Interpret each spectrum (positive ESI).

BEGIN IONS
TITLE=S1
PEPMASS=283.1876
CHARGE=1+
283.187 999 precursor
262.150 15
259.966 18
239.149 23
238.216 20
236.948 31
219.101 21
177.112 47
145.101 17
135.117 22
133.086 235
133.065 17
123.117 16
121.101 34 C9H13+
119.085 16
109.101 34 C8H13+
107.085 34 C8H11+
99.080 22
97.065 17
95.085 53 C7H11+
93.070 22
90.063 15
89.060 591
87.044 16
86.096 51
84.960 21
84.081 34
83.086 28 C6H11+
81.070 63 C6H9+
72.081 16
71.086 29 C5H11+
69.070 53 C5H9+
67.055 22
57.070 33 C4H9+
56.965 28
55.055 23
END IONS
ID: Ion C14H28NaO4+, likely [M+Na]+ of C14H28O4; structure open. Elutes at 3.9 min.

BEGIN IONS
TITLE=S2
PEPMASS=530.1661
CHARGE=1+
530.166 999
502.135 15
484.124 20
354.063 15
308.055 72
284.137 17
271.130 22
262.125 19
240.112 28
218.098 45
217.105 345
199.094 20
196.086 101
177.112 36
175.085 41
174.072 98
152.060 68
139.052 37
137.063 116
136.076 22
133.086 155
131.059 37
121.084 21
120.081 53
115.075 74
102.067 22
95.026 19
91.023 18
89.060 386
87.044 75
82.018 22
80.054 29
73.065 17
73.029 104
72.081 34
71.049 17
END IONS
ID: Low-mass fragments fit 136.076 C8H10NO+, 120.081 C8H10N+, 115.075 C6H11O2+, 89.060 C4H9O2+, 87.044 C4H7O2+, 73.029 C3H5O2+, 72.081 C4H10N+. Often a marker: 89.060 (polyethylene glycol unit); isomers are possible. Elutes at 3.9 min.

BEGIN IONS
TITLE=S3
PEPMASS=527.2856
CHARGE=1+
311.138 39
283.144 85 C17H19N2O2+
281.149 34
266.157 25
265.154 421 C14H21N2O3+
263.139 199 C14H19N2O3+
247.144 80 C14H19N2O2+
235.144 354 C13H19N2O2+
219.149 137 C13H19N2O+
188.103 27
185.117 22
182.081 21
177.112 44
144.077 21
136.076 748 C8H10NO+
133.086 117
121.084 30
120.081 999 C8H10N+
118.086 26
117.091 20
89.060 253
87.044 28
73.065 30
72.081 380 C4H10N+
67.016 21
END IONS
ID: [M+H]+ of C28H38N4O6; a weak lead is Val-Phe-Val-Tyr, CC(C)C(N)C(=O)NC(Cc1ccccc1)C(=O)NC(C(=O)NC(Cc1ccc(O)cc1)C(=O)O)C(C)C or something close to it. Elutes at 4.0 min.
Ranked candidates for C28H38N4O6 [M+H]+: Bilaid B, CC(C)C(NC(=O)C(N)Cc1ccccc1)C(=O)NC(C(=O)NC(Cc1ccc(O)cc1)C(=O)O)C(C)C: 30%; Val-Phe-Val-Tyr, CC(C)C(N)C(=O)NC(Cc1ccccc1)C(=O)NC(C(=O)NC(Cc1ccc(O)cc1)C(=O)O)C(C)C: 10%; something else: 60%

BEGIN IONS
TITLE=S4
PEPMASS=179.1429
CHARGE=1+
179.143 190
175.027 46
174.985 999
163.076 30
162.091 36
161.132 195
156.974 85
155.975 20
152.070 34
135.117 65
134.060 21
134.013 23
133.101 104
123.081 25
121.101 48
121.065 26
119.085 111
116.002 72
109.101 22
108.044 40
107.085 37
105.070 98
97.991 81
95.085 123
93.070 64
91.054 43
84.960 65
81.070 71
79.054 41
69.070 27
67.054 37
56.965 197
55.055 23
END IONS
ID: The ion is C12H19O+. Much of the strong signal is not assigned to this ion. Elutes at 4.0 min.

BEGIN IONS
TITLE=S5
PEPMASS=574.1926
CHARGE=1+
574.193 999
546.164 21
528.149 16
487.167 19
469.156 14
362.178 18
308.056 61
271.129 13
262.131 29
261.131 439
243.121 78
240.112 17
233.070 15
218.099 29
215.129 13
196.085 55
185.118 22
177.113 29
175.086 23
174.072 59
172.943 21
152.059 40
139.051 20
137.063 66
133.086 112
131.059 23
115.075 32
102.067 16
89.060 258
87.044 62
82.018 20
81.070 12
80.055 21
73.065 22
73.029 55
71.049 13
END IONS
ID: Low-mass fragments fit 115.075 C6H11O2+, 89.060 C4H9O2+, 87.044 C4H7O2+, 73.065 C4H9O+, 73.029 C3H5O2+. Often a marker: 89.060 (polyethylene glycol unit); isomers are possible. Elutes at 4.0 min.

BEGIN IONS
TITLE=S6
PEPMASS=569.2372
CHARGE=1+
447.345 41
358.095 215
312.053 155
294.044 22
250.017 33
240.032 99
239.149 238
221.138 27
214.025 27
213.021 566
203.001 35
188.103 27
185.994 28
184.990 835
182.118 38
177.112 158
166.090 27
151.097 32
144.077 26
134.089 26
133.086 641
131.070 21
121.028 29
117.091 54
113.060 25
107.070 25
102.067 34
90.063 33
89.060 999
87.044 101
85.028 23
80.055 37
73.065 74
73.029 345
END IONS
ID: Low-mass fragments fit 117.091 C6H13O2+, 89.060 C4H9O2+, 87.044 C4H7O2+, 73.065 C4H9O+, 73.029 C3H5O2+. Often a marker: 89.060 (polyethylene glycol unit); isomers are possible. Elutes at 4.0 min.

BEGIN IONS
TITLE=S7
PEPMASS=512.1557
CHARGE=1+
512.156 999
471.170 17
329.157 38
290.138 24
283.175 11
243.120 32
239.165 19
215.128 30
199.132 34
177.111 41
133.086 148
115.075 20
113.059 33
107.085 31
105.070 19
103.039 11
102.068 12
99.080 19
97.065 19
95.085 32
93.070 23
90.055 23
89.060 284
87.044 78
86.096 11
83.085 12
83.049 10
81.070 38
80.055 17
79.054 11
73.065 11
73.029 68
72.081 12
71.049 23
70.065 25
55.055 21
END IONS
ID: Low-mass fragments fit 107.085 C8H11+, 105.070 C8H9+, 99.080 C6H11O+, 97.065 C6H9O+, 95.085 C7H11+, 93.070 C7H9+, 90.055 C3H8NO2+, 89.060 C4H9O2+, 87.044 C4H7O2+, 81.070 C6H9+, 73.029 C3H5O2+, 71.049 C4H7O+, 70.065 C4H8N+, 55.055 C4H7+. Often a marker: 89.060 (polyethylene glycol unit); isomers are possible. Tentative formulas, best first: C23H30NO10S+ (100% of fragment height). Elutes at 4.0 min.

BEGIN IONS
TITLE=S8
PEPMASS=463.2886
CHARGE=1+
463.290 999 precursor
447.348 18
442.782 21
380.252 130 C18H35N3NaO4+ loss of C4H5NO
350.205 296 C16H29N3NaO4+
304.199 29 C15H27N3NaO2+
301.078 42
267.168 130
253.051 35
251.179 22 C19H23+
237.121 135 C10H18N2NaO3+
232.129 31 C9H18N3O4+
221.139 21
210.116 43
191.116 20 C9H16N2NaO+
188.103 58 C7H14N3O3+
177.112 77
166.090 46
154.084 46 C6H13NNaO2+
144.077 41 C5H10N3O2+
140.143 28 C9H18N+
133.086 214
126.022 21
113.060 22 C6H9O2+
107.086 18 C8H11+
95.085 23 C7H11+
93.070 26 C7H9+
89.060 382
87.044 55 C4H7O2+
86.097 22 C5H12N+
81.070 35 C6H9+
74.060 65 C3H8NO+
73.065 48 C4H9O+
73.029 52 C3H5O2+
67.016 35 C2H4NaO+
55.055 22 C4H7+
END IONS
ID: Ion C22H40N4NaO5+, likely [M+Na]+ of C22H40N4O5; structure open. Elutes at 4.1 min.

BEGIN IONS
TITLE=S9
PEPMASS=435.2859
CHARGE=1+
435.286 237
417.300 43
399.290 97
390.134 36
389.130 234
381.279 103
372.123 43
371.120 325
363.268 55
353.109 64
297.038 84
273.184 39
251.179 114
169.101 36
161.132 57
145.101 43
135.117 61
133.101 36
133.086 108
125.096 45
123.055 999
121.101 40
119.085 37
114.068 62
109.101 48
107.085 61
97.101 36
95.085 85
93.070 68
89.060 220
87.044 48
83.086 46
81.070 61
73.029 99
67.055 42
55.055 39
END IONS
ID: Ion formula probably C27H40NaO3+. Another ion of the same compound would help confirm this. Much of the strong signal is not assigned to this ion. Elutes at 4.1 min.

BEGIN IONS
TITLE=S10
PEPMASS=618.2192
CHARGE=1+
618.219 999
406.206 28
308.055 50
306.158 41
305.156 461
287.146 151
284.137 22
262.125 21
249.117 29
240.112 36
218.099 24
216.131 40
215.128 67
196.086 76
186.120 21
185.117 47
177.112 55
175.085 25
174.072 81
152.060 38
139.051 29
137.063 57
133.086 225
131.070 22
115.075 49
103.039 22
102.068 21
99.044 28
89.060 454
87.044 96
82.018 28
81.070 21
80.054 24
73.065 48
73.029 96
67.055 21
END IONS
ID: Low-mass fragments fit 115.075 C6H11O2+, 89.060 C4H9O2+, 87.044 C4H7O2+, 73.065 C4H9O+, 73.029 C3H5O2+. Often a marker: 89.060 (polyethylene glycol unit); isomers are possible. Elutes at 4.1 min.

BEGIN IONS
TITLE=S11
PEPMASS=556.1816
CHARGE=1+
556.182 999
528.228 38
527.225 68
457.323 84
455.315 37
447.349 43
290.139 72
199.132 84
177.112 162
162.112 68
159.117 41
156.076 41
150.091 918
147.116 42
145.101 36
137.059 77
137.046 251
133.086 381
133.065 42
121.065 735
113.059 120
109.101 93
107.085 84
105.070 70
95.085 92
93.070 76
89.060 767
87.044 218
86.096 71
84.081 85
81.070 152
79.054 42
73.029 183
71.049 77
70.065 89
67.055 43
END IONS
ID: Tentative formulas, best first: C28H30NO11+ (91% of fragment height). If C28H30NO11+: peaks explained: 290.139 C16H20NO4+, 199.132 C11H19O3+, 177.112 C8H17O4+, 162.112 C7H16NO3+, 159.117 C12H15+, 150.091 C9H12NO+, 147.116 C11H15+, 137.059 C8H9O2+, 133.065 C9H9O+, 121.065 C8H9O+, 113.059 C6H9O2+, 109.101 C8H13+, 107.085 C8H11+, 105.070 C8H9+, 95.085 C7H11+, 93.070 C7H9+, 89.060 C4H9O2+, 87.044 C4H7O2+, 81.070 C6H9+, 79.054 C6H7+, 73.029 C3H5O2+, 71.049 C4H7O+, 67.055 C5H7+. Elutes at 4.1 min.

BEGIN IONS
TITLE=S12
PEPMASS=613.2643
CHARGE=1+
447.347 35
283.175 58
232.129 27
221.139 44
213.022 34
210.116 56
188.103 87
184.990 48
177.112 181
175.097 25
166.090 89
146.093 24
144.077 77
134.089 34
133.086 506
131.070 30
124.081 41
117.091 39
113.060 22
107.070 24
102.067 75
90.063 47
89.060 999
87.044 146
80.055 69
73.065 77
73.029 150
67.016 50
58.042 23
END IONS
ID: Low-mass fragments fit 144.077 C5H10N3O2+, 89.060 C4H9O2+, 87.044 C4H7O2+, 73.065 C4H9O+, 73.029 C3H5O2+. Often a marker: 89.060 (polyethylene glycol unit); isomers are possible. Tentative formulas, best first: C27H42N4O10P+ (87% of fragment height). Elutes at 4.1 min.

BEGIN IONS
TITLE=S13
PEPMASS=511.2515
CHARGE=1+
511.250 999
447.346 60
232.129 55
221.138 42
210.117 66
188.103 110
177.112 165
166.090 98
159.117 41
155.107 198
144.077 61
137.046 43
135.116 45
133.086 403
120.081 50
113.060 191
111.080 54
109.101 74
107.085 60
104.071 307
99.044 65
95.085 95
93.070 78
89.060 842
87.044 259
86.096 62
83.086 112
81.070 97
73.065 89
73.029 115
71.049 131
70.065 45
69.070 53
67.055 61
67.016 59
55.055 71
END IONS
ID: Low-mass fragments fit 155.107 C9H15O2+, 144.077 C5H10N3O2+, 137.046 C5H5N4O+, 135.116 C10H15+, 120.081 C8H10N+, 113.060 C6H9O2+, 109.101 C8H13+, 107.085 C8H11+, 104.071 C4H10NO2+, 99.044 C5H7O2+, 95.085 C7H11+, 93.070 C7H9+, 89.060 C4H9O2+, 87.044 C4H7O2+, 86.096 C5H12N+, 83.086 C6H11+, 81.070 C6H9+, 73.065 C4H9O+, 73.029 C3H5O2+, 71.049 C4H7O+, 70.065 C4H8N+, 69.070 C5H9+, 67.055 C5H7+, 55.055 C4H7+. Often a marker: 89.060 (polyethylene glycol unit); isomers are possible. Tentative formulas, best first: C22H35N6O8+ (93% of fragment height). Elutes at 4.1 min.

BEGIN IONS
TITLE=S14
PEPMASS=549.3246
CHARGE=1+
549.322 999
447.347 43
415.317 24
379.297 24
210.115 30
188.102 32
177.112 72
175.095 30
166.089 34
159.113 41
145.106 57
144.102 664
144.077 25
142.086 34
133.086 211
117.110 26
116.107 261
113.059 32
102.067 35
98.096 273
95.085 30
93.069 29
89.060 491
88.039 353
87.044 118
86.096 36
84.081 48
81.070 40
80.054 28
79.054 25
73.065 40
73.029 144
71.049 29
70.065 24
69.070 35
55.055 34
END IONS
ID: Low-mass fragments fit 144.102 C7H14NO2+, 116.107 C6H14NO+, 98.096 C6H12N+, 89.060 C4H9O2+, 88.039 C3H6NO2+, 87.044 C4H7O2+, 86.096 C5H12N+, 84.081 C5H10N+, 81.070 C6H9+, 73.065 C4H9O+, 73.029 C3H5O2+, 69.070 C5H9+, 55.055 C4H7+. Often a marker: 89.060 (polyethylene glycol unit); isomers are possible. Elutes at 4.2 min.

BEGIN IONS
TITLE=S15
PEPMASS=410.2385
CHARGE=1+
357.192 146 C18H29O7+ loss of 2 H2O + NH3
339.231 23
339.180 104 C18H27O6+ loss of H9NO3
321.220 23
229.143 33
211.133 118 C12H19O3+
193.122 240 C12H17O2+
183.086 286 C6H15O6+
175.112 50 C12H15O+
165.127 112 C11H17O+
165.076 490 C6H13O5+
147.117 272 C11H15+
147.065 550 C6H11O4+
133.101 76
130.058 27
129.055 906 C6H9O3+
119.086 21
111.044 414 C6H7O2+
107.086 26
105.070 33
103.039 53 C4H7O3+
101.059 24
99.044 130 C5H7O2+
91.039 142 C3H7O3+
87.044 109 C4H7O2+
85.029 225 C4H5O2+
83.049 351 C5H7O+
81.070 23
81.034 78 C5H5O+
73.029 37
71.049 38
69.034 999 C4H5O+
67.055 21
61.029 113 C2H5O2+
57.034 131 C3H5O+
55.055 50 C4H7+
END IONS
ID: Ion formula probably C18H36NO9+. Elutes at 4.2 min.

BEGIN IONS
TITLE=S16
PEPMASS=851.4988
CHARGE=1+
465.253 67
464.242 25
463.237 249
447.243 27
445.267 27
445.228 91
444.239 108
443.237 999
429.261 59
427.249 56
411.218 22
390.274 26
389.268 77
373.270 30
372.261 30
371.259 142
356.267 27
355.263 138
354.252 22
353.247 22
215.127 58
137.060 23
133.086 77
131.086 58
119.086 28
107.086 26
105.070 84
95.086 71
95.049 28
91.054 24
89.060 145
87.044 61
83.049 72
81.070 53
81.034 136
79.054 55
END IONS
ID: Low-mass fragments fit 131.086 C10H11+, 105.070 C8H9+, 95.086 C7H11+, 89.060 C4H9O2+, 87.044 C4H7O2+, 83.049 C5H7O+, 81.070 C6H9+, 81.034 C5H5O+, 79.054 C6H7+. Elutes at 4.3 min.

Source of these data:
Organism or sample type: Homo sapiens
Instrument: Q Exactive
Study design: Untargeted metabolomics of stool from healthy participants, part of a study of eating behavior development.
Clinical group: healthy
Material: stool
Extract: ethanol-water (9:1)
Method: C18 RP-UHPLC, Q Exactive, positive mode
Study: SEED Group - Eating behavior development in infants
